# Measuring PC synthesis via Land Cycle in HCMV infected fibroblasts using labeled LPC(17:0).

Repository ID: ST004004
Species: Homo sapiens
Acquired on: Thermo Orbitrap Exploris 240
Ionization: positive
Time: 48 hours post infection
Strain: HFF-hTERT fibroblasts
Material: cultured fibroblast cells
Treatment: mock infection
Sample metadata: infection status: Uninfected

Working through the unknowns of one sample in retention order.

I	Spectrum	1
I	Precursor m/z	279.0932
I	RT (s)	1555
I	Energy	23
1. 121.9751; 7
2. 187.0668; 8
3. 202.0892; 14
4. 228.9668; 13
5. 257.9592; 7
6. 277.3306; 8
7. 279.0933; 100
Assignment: Best ion formula, uncertain: C18H16OP+. A better scan would help confirm this.

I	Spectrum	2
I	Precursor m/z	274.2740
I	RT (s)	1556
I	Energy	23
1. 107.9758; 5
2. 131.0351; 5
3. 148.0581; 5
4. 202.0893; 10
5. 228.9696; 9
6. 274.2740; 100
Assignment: Best ion formula, uncertain: C16H36NO2+.

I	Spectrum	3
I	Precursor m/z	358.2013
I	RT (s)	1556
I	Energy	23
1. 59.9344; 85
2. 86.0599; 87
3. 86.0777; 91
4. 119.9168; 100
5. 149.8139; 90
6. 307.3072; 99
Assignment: Best ion formula, uncertain: C21H28NO4+. A better scan would help confirm this. Much of the strong signal is not assigned to this ion.

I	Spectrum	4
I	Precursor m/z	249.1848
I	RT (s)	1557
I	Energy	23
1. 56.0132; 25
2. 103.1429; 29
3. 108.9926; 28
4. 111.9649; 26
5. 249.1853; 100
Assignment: Best ion formula, uncertain: C16H25O2+. Much of the strong signal is not assigned to this ion.

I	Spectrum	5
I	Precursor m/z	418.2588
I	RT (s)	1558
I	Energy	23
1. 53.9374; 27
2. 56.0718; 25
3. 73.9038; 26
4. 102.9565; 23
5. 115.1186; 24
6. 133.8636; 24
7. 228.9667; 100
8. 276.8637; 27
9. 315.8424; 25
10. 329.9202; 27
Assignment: Best ion formula, uncertain: C24H36NO5+. This ion alone may not settle the call. Much of the strong signal is not assigned to this ion.

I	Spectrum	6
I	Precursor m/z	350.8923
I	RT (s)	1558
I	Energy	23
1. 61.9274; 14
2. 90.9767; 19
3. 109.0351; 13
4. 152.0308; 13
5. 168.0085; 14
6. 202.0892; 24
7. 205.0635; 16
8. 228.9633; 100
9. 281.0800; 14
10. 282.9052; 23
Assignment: Likely inorganic or metal-containing ion. A better scan would help confirm this. Estimated probability 0.78.

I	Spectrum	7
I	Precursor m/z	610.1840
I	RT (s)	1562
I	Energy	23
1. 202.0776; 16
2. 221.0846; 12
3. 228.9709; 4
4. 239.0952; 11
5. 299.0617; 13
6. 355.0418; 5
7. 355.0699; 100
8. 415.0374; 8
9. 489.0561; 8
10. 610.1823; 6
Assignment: Likely siloxane background ion. Estimated probability 0.95.

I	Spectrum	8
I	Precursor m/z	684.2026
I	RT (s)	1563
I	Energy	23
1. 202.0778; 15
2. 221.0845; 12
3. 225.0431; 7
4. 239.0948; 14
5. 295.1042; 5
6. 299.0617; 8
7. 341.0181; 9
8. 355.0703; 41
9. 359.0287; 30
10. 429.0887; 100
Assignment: Likely siloxane background ion. Estimated probability 0.95.

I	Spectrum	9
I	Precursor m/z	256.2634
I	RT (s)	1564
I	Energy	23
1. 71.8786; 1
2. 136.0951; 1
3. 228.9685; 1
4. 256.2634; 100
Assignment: Best ion formula, uncertain: C16H34NO+. This ion alone may not settle the call.

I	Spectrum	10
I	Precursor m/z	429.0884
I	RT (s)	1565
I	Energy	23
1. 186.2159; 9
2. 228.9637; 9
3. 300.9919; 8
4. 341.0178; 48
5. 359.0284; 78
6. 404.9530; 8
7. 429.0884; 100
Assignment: Likely siloxane background ion. Estimated probability 0.95.

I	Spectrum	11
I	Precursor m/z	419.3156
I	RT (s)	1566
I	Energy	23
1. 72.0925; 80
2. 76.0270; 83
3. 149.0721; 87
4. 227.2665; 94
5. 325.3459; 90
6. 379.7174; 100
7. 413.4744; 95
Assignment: Best ion formula, uncertain: C26H43O4+. A better scan would help confirm this. Much of the strong signal is not assigned to this ion. The spectrum may be mixed.

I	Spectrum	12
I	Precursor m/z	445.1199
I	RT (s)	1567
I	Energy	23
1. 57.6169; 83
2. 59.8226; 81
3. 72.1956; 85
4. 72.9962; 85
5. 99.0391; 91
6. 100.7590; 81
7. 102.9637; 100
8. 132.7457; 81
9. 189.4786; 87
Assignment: Likely siloxane background ion. A better scan would help confirm this. Estimated probability 0.93.

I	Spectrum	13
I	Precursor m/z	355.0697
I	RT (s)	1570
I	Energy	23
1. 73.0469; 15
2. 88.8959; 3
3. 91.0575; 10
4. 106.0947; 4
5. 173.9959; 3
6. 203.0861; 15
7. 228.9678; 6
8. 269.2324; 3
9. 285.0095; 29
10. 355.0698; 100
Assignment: Likely siloxane background ion. Estimated probability 0.95.

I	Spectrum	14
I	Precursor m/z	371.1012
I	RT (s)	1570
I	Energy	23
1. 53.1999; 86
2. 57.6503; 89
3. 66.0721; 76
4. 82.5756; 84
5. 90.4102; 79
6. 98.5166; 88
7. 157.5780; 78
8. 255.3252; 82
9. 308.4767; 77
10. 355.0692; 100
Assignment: Likely siloxane background ion. A better scan would help confirm this. Estimated probability 0.93.

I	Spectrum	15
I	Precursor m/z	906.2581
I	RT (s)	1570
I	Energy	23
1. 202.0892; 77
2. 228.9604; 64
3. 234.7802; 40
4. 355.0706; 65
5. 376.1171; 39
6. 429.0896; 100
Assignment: Likely siloxane background ion. A better scan would help confirm this. Estimated probability 0.93. The spectrum may be mixed.

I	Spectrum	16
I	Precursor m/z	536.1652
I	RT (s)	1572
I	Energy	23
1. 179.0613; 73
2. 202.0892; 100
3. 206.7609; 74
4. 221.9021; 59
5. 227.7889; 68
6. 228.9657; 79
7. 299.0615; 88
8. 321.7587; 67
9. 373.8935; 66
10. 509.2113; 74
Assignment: Likely siloxane background ion. A better scan would help confirm this. Estimated probability 0.93.

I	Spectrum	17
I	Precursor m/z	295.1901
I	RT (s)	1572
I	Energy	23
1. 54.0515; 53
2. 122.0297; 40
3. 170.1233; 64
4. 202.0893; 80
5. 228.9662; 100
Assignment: Best ion formula, uncertain: C17H27O4+. This ion alone may not settle the call. Much of the strong signal is not assigned to this ion.

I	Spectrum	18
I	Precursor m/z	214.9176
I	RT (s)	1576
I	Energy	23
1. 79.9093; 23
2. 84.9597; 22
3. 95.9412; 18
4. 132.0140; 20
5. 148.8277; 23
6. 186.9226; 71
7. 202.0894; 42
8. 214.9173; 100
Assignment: Best ion formula, uncertain: C5HClNaO4S+. A better scan would help confirm this.

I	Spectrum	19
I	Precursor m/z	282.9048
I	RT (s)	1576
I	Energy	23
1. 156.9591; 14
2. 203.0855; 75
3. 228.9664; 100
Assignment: Best ion formula, uncertain: C8H5KO3PS2+. A better scan would help confirm this. Much of the strong signal is not assigned to this ion.

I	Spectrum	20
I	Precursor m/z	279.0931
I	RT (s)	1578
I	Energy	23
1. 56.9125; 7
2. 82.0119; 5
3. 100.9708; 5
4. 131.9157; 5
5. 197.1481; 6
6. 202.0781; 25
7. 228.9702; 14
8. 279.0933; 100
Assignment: Best ion formula, uncertain: C18H16OP+. A better scan would help confirm this.

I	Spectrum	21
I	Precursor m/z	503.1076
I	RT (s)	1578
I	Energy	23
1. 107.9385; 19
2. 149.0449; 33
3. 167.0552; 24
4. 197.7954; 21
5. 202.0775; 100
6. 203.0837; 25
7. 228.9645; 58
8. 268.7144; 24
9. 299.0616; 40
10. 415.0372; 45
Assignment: Likely siloxane background ion. Estimated probability 0.95.

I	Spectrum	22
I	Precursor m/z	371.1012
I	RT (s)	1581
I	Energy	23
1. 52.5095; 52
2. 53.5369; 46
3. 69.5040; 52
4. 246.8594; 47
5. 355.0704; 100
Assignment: Likely siloxane background ion. A better scan would help confirm this. Estimated probability 0.93.

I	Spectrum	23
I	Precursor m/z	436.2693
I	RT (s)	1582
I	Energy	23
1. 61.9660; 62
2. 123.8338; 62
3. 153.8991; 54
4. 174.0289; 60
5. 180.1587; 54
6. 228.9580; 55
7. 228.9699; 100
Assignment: Best ion formula, uncertain: C24H38NO6+. A better scan would help confirm this. Much of the strong signal is not assigned to this ion.

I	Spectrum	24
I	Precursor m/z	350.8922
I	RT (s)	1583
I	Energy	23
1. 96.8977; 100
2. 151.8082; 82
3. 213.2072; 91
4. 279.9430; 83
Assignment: Likely inorganic or metal-containing ion. Estimated probability 0.65.

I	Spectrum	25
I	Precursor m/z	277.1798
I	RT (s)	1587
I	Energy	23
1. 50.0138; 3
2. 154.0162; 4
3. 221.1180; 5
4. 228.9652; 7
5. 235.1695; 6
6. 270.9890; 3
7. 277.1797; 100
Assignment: Best ion formula, uncertain: C17H25O3+.

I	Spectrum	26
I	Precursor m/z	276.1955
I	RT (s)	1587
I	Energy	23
1. 85.0570; 14
2. 220.1330; 18 "C13H18NO2+ (C4H8 lost)"
3. 234.1858; 59 "C15H24NO+ (C2H2O lost)"
4. 276.1950; 100 "precursor"
Assignment: Ion C17H26NO2+, likely [M+H]+ of C17H25NO2; structure open. Estimated probability 0.75.
Structure candidates for C17H25NO2 [M+H]+, most likely first: [3-[1-(1-methylpyrrolidin-3-yl)butyl]phenyl] acetate, CCCC(c1cccc(OC(C)=O)c1)C1CCN(C)C1: 12%; other: 88%

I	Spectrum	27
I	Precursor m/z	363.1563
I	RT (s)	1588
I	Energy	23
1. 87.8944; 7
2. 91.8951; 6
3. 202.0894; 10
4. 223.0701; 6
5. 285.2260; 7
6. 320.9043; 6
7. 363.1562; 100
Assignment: Ion formula C21H24NaO4+; adduct and structure open. This ion alone may not settle the call.

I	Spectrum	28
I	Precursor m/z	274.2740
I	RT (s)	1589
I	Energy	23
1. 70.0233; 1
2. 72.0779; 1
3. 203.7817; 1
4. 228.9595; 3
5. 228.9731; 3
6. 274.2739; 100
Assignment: Best ion formula, uncertain: C16H36NO2+.

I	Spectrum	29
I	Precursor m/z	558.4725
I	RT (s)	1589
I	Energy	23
1. 65.0020; 55 "C4HO+"
2. 89.0599; 99
3. 133.0860; 100
4. 228.9661; 68
5. 235.9958; 59
6. 259.2266; 65 "C15H31O3+"
Assignment: Best ion formula, uncertain: C32H64NO6+. Estimated probability 0.73. The spectrum may be mixed.
Structure candidates for C32H60O6 [M+NH4]+, most likely first: 24-[(alpha-ascarosyl)oxy]-2-methylpentacos-2-enoic acid, CC(=CCCCCCCCCCCCCCCCCCCCCC(C)OC1OC(C)C(O)CC1O)C(=O)O: 11%; CCCCCCCCCCCCCCCCCCCC(C=C(C)C(=O)O)C(C)OC1OC(C)C(O)CC1O: 4%; other: 85%

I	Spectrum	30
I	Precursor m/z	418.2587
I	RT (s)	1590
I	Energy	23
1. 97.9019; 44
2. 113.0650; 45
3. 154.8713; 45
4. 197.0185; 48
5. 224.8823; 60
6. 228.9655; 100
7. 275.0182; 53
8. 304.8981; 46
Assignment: Best ion formula, uncertain: C24H36NO5+. This ion alone may not settle the call. Much of the strong signal is not assigned to this ion.

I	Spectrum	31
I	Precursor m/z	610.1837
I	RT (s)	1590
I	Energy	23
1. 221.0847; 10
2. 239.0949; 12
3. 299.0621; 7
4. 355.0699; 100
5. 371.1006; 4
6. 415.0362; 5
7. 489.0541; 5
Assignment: Likely siloxane background ion. Estimated probability 0.95.

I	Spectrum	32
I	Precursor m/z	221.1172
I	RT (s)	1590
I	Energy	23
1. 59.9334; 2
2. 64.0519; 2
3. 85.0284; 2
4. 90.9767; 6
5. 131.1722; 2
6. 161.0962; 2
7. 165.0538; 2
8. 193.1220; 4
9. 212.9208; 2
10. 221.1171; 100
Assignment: Best ion formula, uncertain: C13H17O3+.

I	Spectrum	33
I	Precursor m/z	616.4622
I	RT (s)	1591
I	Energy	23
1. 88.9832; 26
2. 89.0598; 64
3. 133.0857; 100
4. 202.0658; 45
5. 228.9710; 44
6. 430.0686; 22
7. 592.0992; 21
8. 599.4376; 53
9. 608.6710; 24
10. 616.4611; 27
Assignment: Best ion formula, uncertain: C30H66NO11+.

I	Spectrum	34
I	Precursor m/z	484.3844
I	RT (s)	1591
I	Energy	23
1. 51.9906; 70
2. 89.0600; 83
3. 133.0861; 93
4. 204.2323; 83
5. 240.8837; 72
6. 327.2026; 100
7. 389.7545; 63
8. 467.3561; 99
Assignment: Best ion formula, uncertain: C24H54NO8+. The spectrum may be mixed.
